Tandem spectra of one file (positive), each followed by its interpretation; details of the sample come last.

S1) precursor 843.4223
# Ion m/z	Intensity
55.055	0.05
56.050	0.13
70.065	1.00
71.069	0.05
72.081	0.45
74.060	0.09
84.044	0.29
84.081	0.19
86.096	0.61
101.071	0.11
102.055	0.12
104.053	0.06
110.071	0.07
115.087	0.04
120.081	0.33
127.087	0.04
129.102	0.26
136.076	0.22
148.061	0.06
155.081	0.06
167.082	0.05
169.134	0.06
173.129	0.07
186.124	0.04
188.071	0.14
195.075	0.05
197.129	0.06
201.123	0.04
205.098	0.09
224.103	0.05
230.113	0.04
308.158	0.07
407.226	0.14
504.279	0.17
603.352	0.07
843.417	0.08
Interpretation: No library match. Formula: undetermined. By mass alone: 173.129 C8H17N2O2+, 169.134 C9H17N2O+, 155.081 C7H11N2O2+, 148.061 C5H10NO4+, 136.076 C8H10NO+, 129.102 C6H13N2O+, 120.081 C8H10N+, 110.071 C5H8N3+, 102.055 C4H8NO2+, 101.071 C4H9N2O+, 86.096 C5H12N+, 84.081 C5H10N+, 84.044 C4H6NO+, 74.060 C3H8NO+, 72.081 C4H10N+, 70.065 C4H8N+, 56.050 C3H6N+, 55.055 C4H7+. Eluted at 4.5 min.

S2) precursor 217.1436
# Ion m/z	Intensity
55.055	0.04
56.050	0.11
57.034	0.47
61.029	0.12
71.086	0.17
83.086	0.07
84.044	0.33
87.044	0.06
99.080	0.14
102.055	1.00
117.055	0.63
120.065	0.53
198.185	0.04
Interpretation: The ion is C11H21O4+. Much of the strong signal is not assigned to this ion. Eluted at 4.6 min.

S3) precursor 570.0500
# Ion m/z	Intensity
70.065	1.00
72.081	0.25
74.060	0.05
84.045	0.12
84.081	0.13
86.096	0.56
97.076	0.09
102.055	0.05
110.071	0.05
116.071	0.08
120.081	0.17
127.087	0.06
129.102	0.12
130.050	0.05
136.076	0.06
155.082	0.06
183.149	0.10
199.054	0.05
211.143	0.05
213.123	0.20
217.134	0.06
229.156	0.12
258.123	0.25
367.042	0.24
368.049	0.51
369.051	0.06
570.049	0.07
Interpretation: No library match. Candidate ion formulas, none certain: C15H23N3NaO15P2+, score 0.79. If right, neutral C15H23N3O15P2, [M+Na]+. Under C15H23N3NaO15P2+: main product ions: 213.123 C10H17N2O3+, 211.143 C11H19N2O2+, 183.149 C10H19N2O+, 155.082 C7H11N2O2+, 136.076 C8H10NO+, 129.102 C6H13N2O+, 127.087 C6H11N2O+, 120.081 C8H10N+, 116.071 C5H10NO2+, 110.071 C5H8N3+, 102.055 C4H8NO2+, 97.076 C5H9N2+, 86.096 C5H12N+, 84.081 C5H10N+, 84.045 C4H6NO+, 74.060 C3H8NO+, 72.081 C4H10N+, 70.065 C4H8N+. Eluted at 4.6 min.

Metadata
Source given for the study: food fermentation metagenome
Instrument: Q Exactive
Preparation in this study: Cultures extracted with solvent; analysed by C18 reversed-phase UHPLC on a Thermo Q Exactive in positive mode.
Method: C18 RP-UHPLC positive, Q Exactive
Project: cheese cultures - Jan 2018
MassIVE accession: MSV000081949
